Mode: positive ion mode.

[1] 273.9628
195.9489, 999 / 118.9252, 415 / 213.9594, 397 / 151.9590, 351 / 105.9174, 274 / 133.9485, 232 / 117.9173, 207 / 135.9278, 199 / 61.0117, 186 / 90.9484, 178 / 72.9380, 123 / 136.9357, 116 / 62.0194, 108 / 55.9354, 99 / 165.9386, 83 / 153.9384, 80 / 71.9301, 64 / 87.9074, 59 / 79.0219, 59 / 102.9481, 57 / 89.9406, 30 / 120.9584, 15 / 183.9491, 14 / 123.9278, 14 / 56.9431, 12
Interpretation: Reads as inorganic or metal-containing ion. Eluted at 92 s.

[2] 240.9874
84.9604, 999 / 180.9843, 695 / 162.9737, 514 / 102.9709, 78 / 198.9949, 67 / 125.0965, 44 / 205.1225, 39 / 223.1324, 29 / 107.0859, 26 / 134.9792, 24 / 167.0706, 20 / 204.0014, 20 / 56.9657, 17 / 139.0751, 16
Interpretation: Reads as inorganic or metal-containing ion. Eluted at 97 s.

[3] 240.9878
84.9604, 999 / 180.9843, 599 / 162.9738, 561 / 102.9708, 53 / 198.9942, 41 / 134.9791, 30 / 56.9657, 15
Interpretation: Reads as inorganic or metal-containing ion. Eluted at 66 s.

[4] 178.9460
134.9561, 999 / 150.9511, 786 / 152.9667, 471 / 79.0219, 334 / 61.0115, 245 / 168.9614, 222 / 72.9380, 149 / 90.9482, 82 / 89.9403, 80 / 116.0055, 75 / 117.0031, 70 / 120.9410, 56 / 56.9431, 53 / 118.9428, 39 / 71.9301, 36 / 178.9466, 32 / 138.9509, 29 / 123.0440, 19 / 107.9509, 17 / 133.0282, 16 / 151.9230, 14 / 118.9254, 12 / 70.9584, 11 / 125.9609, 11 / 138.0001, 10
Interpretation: Reads as inorganic or metal-containing ion. Eluted at 65 s.

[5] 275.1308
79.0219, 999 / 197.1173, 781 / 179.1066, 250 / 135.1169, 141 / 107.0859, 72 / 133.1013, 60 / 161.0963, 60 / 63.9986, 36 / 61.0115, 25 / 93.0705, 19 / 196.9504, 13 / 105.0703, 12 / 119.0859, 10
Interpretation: Ranked ion formulas (unconfirmed): C13H23O4S+, score 0.83. Top candidate: [M+H]+ of C13H22O4S. If C13H23O4S+: main product ions: 197.1173 C11H17O3+, 179.1066 C11H15O2+, 161.0963 C11H13O+, 135.1169 C10H15+, 133.1013 C10H13+, 107.0859 C8H11+, 79.0219 C2H7OS+. Eluted at 101 s.

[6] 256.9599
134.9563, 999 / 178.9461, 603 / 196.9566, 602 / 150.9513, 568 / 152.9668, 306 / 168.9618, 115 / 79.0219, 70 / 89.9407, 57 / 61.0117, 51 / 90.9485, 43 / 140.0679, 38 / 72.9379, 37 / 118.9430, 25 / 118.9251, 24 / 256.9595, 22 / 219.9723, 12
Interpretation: Reads as inorganic or metal-containing ion. Eluted at 72 s.

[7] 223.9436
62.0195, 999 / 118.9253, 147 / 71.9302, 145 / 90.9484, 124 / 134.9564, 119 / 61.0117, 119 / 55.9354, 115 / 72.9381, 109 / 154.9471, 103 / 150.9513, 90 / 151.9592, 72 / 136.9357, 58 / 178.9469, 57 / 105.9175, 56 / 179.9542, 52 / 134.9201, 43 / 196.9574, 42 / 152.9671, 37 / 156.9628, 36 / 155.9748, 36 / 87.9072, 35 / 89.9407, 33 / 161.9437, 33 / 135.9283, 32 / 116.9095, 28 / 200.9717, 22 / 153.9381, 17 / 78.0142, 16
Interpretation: Reads as inorganic or metal-containing ion. Eluted at 70 s.

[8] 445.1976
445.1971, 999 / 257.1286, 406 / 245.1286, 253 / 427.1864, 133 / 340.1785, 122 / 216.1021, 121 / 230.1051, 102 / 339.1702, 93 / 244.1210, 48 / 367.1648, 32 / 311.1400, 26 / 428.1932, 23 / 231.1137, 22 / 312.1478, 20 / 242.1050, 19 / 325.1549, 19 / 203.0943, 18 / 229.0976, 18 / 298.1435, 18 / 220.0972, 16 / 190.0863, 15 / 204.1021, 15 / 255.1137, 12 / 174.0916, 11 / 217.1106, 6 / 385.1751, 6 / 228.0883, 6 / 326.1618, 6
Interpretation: Ion C23H29N2O7+, likely [M+H]+ of C23H28N2O7; structure open. Eluted at 93 s.
Peak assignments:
445.1971 C23H29N2O7+ precursor
427.1864 C23H27N2O6+ loss of H2O
340.1785 C17H26NO6+
339.1702 C20H23N2O3+
325.1549 C19H21N2O3+
311.1400 C18H19N2O3+
298.1435 C18H20NO3+
257.1286 C15H17N2O2+
245.1286 C14H17N2O2+
244.1210 C14H16N2O2+•
231.1137 C13H15N2O2+
230.1051 C13H14N2O2+•
229.0976 C13H13N2O2+
220.0972 C12H14NO3+
216.1021 C13H14NO2+

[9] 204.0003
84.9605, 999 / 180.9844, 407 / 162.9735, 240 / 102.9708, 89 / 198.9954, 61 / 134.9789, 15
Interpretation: Reads as inorganic or metal-containing ion. Eluted at 89 s.

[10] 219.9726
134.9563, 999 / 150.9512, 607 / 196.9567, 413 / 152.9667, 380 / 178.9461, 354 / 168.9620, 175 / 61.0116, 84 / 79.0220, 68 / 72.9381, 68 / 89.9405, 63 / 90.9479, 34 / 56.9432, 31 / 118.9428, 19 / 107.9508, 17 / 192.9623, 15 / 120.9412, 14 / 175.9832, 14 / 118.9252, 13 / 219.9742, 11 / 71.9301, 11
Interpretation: Reads as inorganic or metal-containing ion. Eluted at 88 s.

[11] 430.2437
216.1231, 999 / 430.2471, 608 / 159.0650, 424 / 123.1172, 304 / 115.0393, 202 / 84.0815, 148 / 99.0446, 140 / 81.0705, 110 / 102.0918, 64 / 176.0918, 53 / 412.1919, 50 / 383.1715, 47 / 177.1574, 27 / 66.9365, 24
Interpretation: [M+H]+ of C21H35NO8, probably COC(=O)CCC(=O)OCCN1C(C)(C)CC(OC(=O)CCC(=O)OC)CC1(C)C. Class: Carboxylic acids and derivatives. Eluted at 101 s.
Peak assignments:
430.2471 C21H36NO8+ precursor
216.1231 C10H18NO4+
176.0918 C7H14NO4+
159.0650 C7H11O4+ (piece *CCOC(=O)CCC(=O)OC)
123.1172 C9H15+
115.0393 C5H7O3+ (piece *C(=O)CCC(=O)OC)
102.0918 C5H12NO+
99.0446 C5H7O2+
84.0815 C5H10N+ tetrahydropyridinium (piperidine type)
81.0705 C6H9+
Possible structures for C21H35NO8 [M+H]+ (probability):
COC(=O)CCC(=O)OCCN1C(C)(C)CC(OC(=O)CCC(=O)OC)CC1(C)C, p=0.77
none of these, p=0.23

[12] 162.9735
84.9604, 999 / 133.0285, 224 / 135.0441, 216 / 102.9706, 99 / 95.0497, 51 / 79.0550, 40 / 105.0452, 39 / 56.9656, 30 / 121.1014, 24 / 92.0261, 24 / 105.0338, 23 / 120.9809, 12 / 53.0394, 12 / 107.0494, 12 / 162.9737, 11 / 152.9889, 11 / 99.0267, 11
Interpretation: Reads as calcium adduct ion (CaC3H7O3S+). Eluted at 88 s.

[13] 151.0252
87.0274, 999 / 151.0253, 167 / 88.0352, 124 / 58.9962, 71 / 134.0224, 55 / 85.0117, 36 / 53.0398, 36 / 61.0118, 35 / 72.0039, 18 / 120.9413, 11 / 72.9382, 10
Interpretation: Best ion formula, uncertain: C5H11OS2+. Eluted at 60 s.
Peak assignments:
151.0253 C5H11OS2+ precursor
87.0274 C4H7S+ loss of CH4OS
58.9962 C2H3S+ loss of C3H8OS

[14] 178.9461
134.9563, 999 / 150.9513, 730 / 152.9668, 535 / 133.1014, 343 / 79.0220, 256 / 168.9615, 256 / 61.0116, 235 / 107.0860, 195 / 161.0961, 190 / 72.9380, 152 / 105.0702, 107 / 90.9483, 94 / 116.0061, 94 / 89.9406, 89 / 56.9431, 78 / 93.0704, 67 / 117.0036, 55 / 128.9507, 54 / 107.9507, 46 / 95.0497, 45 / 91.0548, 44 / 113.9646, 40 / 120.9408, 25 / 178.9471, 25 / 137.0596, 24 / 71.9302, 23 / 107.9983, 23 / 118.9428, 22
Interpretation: Reads as iron adduct ion (FeC3H7O3S+). Eluted at 94 s.

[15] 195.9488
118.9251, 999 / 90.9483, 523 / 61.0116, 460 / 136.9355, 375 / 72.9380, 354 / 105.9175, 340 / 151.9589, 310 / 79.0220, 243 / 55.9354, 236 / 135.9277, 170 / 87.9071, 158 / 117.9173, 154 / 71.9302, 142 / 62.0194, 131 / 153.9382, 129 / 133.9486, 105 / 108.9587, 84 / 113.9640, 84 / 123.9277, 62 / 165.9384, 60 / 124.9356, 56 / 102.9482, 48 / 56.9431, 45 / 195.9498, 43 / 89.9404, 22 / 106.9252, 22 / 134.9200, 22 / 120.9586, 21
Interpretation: Reads as inorganic or metal-containing ion. Eluted at 89 s.

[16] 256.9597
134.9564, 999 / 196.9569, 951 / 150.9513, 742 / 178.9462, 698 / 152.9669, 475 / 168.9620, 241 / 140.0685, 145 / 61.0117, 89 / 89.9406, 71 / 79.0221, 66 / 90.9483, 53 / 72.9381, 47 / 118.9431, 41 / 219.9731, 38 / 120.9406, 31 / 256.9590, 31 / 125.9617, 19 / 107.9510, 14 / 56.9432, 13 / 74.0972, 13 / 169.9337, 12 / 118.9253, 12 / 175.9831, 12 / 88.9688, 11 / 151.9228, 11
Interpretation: Reads as inorganic or metal-containing ion. Eluted at 100 s.

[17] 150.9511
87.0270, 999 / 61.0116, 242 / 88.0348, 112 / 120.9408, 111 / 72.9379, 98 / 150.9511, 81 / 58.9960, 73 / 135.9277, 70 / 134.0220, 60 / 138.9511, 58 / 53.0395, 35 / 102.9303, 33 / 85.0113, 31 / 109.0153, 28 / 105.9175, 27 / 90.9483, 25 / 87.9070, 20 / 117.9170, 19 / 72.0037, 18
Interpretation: Reads as inorganic or metal-containing ion. A better scan would help confirm this. Eluted at 59 s.

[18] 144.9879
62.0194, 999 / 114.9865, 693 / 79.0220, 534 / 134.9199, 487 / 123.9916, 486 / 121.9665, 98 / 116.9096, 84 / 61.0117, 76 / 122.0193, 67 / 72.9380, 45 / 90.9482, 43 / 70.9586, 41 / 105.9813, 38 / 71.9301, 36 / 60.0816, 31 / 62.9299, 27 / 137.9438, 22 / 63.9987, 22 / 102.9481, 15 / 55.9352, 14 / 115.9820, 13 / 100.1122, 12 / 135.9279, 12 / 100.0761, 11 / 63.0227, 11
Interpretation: Reads as inorganic or metal-containing ion. A better scan would help confirm this. Eluted at 70 s.

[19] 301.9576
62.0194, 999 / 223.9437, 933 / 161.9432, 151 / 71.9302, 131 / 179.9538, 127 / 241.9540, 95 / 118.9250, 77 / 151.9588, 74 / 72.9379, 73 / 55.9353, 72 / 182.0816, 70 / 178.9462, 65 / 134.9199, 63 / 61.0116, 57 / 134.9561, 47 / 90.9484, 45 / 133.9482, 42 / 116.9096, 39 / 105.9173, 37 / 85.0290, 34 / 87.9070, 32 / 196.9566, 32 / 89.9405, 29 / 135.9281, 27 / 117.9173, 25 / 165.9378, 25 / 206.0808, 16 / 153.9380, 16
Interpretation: Reads as inorganic or metal-containing ion. Eluted at 67 s.

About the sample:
Organism: Nuxia coriacea
MS platform: Q Exactive
Method: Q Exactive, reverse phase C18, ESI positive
Material: leaves
Extract: ethyl acetate (100%)
Project: sdiv ecometabolomics toydataset
MassIVE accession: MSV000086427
